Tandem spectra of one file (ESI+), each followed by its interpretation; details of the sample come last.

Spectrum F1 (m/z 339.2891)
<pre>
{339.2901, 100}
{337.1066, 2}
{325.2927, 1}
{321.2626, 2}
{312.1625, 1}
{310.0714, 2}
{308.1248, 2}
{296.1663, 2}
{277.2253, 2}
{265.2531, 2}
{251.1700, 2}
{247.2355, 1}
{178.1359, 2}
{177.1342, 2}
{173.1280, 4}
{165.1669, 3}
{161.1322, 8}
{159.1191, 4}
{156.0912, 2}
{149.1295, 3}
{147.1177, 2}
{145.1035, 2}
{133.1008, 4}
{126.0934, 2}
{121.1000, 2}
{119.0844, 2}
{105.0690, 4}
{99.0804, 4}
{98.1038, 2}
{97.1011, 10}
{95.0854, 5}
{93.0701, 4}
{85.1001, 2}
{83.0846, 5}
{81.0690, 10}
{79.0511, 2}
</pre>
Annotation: Best ion formula, uncertain: C21H39O3+. Retention time: 8.8 min.

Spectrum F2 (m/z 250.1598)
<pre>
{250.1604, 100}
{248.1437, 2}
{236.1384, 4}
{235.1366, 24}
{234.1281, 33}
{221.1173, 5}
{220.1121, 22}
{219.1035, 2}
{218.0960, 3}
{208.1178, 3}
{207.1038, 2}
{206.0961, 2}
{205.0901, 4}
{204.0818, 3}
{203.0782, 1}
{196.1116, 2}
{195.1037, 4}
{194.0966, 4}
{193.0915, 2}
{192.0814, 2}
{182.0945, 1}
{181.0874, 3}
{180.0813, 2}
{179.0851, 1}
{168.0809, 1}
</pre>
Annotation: C18H20N+; most likely C18H19N as [M+H]+. No structure assigned. Estimated probability 0.81. Retention time: 8.8 min.
Peaks:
- 250.1604 C18H20N+ precursor
- 235.1366 C17H17N+•
- 234.1281 C17H16N+
- 220.1121 C16H14N+
- 196.1116 C14H14N+
- 195.1037 C14H13N+•
- 194.0966 C14H12N+
- 192.0814 C14H10N+
- 180.0813 C13H10N+
- 168.0809 C12H10N+

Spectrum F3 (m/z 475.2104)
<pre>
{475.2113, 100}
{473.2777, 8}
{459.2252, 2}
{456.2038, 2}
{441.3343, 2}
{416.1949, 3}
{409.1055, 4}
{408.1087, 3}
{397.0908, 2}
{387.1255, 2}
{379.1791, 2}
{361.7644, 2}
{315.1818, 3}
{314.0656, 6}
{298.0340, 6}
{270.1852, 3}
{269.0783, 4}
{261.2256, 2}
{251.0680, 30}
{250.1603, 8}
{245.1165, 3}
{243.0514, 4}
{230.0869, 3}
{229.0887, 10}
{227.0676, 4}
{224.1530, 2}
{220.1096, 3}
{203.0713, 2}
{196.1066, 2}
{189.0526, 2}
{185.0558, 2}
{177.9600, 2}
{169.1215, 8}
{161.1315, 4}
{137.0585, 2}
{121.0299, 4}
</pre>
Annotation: Best ion formula, uncertain: C27H32NaO6+. Another ion of the same compound would help confirm this. Retention time: 8.8 min.

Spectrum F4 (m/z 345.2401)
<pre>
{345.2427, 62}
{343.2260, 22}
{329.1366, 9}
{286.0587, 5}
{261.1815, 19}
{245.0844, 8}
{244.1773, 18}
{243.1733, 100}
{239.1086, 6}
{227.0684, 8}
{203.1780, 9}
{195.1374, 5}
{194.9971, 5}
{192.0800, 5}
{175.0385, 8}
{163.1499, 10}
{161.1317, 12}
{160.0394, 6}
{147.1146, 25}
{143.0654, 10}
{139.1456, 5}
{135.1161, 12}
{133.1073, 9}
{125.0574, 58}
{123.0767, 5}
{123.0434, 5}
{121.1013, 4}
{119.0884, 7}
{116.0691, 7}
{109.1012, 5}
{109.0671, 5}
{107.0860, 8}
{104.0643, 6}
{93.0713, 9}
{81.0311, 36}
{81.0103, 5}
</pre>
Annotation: Fragments with one fitting formula: 161.1317 C12H17+, 135.1161 C10H15+, 107.0860 C8H11+. Tentative formulas, best first: C20H34NaO3+ 0.33. Retention time: 8.9 min.

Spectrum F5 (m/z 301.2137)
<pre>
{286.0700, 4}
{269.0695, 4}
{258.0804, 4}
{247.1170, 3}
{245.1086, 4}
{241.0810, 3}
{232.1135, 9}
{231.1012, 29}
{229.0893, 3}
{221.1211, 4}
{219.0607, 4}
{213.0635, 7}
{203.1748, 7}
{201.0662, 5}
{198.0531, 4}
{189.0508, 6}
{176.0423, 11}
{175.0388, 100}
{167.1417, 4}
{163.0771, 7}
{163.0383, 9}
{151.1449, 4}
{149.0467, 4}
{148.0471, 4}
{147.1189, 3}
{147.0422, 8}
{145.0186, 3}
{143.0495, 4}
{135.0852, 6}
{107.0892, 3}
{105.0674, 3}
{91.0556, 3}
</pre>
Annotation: Ion formula C18H30NaO2+; adduct and structure open. Another ion of the same compound would help confirm this. Some main peaks are unassigned, so the spectrum may be mixed. Retention time: 8.9 min.

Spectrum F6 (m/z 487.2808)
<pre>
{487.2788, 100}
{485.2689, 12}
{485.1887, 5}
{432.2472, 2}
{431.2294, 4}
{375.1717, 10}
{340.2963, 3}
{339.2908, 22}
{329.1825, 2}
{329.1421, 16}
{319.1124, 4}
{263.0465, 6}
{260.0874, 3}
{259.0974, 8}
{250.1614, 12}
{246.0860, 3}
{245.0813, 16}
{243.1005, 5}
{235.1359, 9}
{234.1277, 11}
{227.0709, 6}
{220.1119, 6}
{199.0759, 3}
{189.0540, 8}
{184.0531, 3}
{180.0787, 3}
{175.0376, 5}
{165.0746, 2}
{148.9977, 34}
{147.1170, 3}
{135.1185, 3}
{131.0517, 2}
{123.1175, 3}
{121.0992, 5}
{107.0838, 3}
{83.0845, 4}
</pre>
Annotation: Ion formula C23H45NaO7P+; adduct and structure open. This scan alone may not settle the call. Retention time: 8.9 min.

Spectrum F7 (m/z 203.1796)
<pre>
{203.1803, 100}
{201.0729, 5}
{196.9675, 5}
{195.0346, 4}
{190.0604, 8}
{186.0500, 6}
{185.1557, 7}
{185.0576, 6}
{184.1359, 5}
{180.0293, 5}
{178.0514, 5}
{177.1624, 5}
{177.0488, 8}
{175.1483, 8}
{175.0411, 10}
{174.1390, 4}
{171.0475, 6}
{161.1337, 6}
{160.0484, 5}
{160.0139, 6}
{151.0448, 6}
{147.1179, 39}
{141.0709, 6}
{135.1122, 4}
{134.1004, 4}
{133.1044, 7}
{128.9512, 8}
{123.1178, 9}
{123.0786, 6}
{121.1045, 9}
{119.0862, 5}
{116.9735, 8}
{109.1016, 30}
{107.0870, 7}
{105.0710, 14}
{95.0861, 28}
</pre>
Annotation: Ion formula C15H23+; adduct and structure open. Retention time: 8.9 min.

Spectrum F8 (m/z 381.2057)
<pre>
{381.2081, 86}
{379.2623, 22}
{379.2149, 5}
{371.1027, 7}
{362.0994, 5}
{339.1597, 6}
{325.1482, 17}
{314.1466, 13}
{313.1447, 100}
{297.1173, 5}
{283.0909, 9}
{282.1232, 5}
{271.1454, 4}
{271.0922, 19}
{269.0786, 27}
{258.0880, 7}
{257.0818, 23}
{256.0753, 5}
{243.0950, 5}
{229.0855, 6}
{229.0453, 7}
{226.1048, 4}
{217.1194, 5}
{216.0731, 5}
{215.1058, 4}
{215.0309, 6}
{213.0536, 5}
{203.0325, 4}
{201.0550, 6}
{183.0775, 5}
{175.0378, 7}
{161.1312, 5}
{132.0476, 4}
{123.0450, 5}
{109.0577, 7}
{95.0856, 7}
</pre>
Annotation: Best ion formula, uncertain: C24H29O4+. Estimated probability 0.60. Retention time: 8.9 min.
Peaks:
- 381.2081 C24H29O4+ precursor
- 339.1597 C21H23O4+
- 313.1447 C19H21O4+
- 257.0818 C15H13O4+
- 229.0855 C14H13O3+
- 215.1058 C14H15O2+
- 213.0536 C13H9O3+
- 201.0550 C12H9O3+
- 123.0450 C7H7O2+
- 95.0856 C7H11+
Ranked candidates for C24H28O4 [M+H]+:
- Kinocoumarin, C=CC(C)(C)C1=Cc2c(c(C(C)(C)C=C)c3oc(=O)ccc3c2O)OC1(C)C (0.05)
- CC(C)=CCc1cc2c(O)c3c(c(CC=C(C)C)c2oc1=O)OC(C)(C)C=C3 (0.05)
- something else (0.90)

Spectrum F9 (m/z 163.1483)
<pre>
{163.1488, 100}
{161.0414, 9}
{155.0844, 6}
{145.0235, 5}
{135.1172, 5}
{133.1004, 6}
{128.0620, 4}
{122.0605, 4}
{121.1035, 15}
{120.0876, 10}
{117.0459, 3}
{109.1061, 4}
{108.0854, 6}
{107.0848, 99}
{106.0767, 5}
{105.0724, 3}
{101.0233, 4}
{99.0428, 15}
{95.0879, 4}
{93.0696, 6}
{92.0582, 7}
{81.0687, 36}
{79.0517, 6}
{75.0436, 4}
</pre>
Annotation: Ion formula C12H19+; adduct and structure open. This scan alone may not settle the call. Estimated probability 0.98. Retention time: 8.9 min.
Peaks:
- 163.1488 C12H19+ precursor
- 135.1172 C10H15+
- 133.1004 C10H13+
- 107.0848 C8H11+
- 93.0696 C7H9+

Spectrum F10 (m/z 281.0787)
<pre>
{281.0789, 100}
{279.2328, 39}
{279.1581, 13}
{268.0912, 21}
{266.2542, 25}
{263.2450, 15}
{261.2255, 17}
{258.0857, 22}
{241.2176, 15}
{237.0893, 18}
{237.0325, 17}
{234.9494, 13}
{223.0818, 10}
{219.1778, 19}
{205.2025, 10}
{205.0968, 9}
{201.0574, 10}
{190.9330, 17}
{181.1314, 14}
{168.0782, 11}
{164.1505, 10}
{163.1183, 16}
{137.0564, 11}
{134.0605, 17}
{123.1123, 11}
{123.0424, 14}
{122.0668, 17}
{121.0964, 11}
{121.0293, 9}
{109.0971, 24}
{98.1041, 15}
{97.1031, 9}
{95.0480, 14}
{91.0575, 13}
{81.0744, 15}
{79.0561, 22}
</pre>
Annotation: Best ion formula, uncertain: C15H14NaO4+. Some main peaks are unassigned, so the spectrum may be mixed. Retention time: 8.9 min.

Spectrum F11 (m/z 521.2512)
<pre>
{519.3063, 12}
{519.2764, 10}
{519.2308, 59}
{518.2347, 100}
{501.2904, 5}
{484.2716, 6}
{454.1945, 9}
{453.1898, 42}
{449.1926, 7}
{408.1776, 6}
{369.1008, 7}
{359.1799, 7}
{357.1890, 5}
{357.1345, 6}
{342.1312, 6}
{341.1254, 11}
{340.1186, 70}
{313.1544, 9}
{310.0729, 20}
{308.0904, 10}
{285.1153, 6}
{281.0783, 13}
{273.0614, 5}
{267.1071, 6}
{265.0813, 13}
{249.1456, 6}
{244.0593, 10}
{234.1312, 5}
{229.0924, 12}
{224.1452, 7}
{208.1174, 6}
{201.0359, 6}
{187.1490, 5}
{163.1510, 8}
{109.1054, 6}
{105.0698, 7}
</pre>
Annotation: Best ion formula, uncertain: C29H38NaO7+. This scan alone may not settle the call. Some main peaks are unassigned, so the spectrum may be mixed. Retention time: 9.0 min.

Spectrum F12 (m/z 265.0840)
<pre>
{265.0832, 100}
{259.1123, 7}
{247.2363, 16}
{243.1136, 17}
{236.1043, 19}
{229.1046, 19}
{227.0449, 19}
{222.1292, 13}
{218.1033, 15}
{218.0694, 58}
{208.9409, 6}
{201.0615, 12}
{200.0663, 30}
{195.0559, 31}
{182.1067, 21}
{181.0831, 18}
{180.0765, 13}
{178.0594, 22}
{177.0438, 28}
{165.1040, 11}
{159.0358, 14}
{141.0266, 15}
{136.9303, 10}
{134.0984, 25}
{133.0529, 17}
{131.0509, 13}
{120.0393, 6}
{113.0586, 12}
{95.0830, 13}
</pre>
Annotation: Ion formula C15H14NaO3+; adduct and structure open. Another ion of the same compound would help confirm this. Some main peaks are unassigned, so the spectrum may be mixed. Retention time: 9.0 min.

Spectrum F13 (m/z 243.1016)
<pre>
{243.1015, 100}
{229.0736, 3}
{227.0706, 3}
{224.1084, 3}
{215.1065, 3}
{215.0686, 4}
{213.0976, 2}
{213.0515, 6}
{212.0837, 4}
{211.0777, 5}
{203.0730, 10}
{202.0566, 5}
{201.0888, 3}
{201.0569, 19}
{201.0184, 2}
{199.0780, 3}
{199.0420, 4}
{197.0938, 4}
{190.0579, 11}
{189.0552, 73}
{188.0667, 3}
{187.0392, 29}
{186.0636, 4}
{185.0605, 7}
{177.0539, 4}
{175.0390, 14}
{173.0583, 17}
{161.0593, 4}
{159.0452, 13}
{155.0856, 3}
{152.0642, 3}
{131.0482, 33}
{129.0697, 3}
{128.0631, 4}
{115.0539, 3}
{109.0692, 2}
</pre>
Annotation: Ion formula C15H15O3+; adduct and structure open. This scan alone may not settle the call. Estimated probability 0.98. Retention time: 9.0 min.
Peaks:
- 243.1015 C15H15O3+ precursor
- 227.0706 C14H11O3+
- 215.1065 C14H15O2+
- 189.0552 C11H9O3+
- 187.0392 C11H7O3+
- 185.0605 C12H9O2+
- 177.0539 C10H9O3+
- 175.0390 C10H7O3+
- 161.0593 C10H9O2+
- 131.0482 C9H7O+
- 129.0697 C10H9+
- 115.0539 C9H7+
Ranked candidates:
- Auraptenol, C=C(C)C(O)Cc1c(OC)ccc2ccc(=O)oc12 as [M+H-H2O]+ (0.13)
- Meranzin, COc1ccc2ccc(=O)oc2c1CC(O)C(C)(C)O as [M+H-2H2O]+ (0.06)
- Micromarin F, COc1ccc2ccc(=O)oc2c1CC=C(C)CO as [M+H-H2O]+ (0.05)
- something else (0.76)

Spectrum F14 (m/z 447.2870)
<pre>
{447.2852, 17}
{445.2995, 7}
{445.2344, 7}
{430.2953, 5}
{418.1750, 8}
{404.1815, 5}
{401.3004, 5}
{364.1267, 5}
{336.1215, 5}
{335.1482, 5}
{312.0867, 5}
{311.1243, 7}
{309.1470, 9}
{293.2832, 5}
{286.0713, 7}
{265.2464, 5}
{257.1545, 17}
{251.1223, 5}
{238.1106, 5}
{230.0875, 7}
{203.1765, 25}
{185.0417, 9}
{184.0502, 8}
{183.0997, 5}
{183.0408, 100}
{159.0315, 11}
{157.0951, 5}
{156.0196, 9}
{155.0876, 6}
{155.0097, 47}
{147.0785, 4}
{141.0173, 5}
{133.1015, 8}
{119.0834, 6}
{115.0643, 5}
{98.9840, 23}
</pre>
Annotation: Best ion formula, uncertain: C25H39N2O5+. This scan alone may not settle the call. Estimated probability 0.76. Retention time: 9.0 min.
Peaks:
- 447.2852 C25H39N2O5+ precursor
- 257.1545 C17H21O2+
- 203.1765 C10H23N2O2+
- 183.0408 C7H7N2O4+
- 159.0315 C9H5NO2+•
- 155.0097 C5H3N2O4+
- 141.0173 C6H5O4+
- 133.1015 C10H13+

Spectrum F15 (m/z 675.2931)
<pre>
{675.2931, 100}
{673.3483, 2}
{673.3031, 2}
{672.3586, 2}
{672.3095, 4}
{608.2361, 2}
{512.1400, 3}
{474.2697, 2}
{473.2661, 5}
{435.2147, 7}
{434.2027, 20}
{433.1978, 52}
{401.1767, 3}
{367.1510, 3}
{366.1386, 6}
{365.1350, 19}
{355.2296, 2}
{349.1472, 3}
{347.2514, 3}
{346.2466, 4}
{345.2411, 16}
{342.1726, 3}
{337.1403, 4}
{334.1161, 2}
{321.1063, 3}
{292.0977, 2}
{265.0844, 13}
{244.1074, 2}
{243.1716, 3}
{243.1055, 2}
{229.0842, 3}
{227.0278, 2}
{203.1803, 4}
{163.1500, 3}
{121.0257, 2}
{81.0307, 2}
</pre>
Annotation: Best ion formula, uncertain: C40H44NaO8+. This scan alone may not settle the call. Estimated probability 0.77. Retention time: 9.0 min.
Peaks:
- 675.2931 C40H44NaO8+ precursor
- 473.2661 C29H38NaO4+
- 433.1978 C25H30NaO5+
- 401.1767 C26H25O4+
- 367.1510 C20H24NaO5+
- 365.1350 C20H22NaO5+
- 337.1403 C19H22NaO4+
- 265.0844 C15H14NaO3+
- 243.1716 C15H24NaO+
- 229.0842 C12H14NaO3+
- 203.1803 C15H23+
- 121.0257 C5H6NaO2+
- 81.0307 C3H6NaO+

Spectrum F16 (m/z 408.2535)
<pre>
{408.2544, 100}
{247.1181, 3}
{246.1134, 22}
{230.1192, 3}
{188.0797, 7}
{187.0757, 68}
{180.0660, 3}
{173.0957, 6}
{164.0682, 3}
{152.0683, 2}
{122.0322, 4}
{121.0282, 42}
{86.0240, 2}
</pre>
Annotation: Best ion formula, uncertain: C26H34NO3+. This scan alone may not settle the call. Estimated probability 0.78. Retention time: 9.1 min.
Peaks:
- 408.2544 C26H34NO3+ precursor
- 246.1134 C14H16NO3+
- 187.0757 C12H11O2+
- 173.0957 C12H13O+
- 121.0282 C7H5O2+

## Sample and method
Species: Citrus sinensis
Mass spectrometer: maXis 4G
Preparation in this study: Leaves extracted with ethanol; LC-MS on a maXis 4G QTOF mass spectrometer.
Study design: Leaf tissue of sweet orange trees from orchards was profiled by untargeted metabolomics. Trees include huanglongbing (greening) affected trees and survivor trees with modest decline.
Extract: ethanol
Material: leaf
Method: maXis 4G LC-MS
Title: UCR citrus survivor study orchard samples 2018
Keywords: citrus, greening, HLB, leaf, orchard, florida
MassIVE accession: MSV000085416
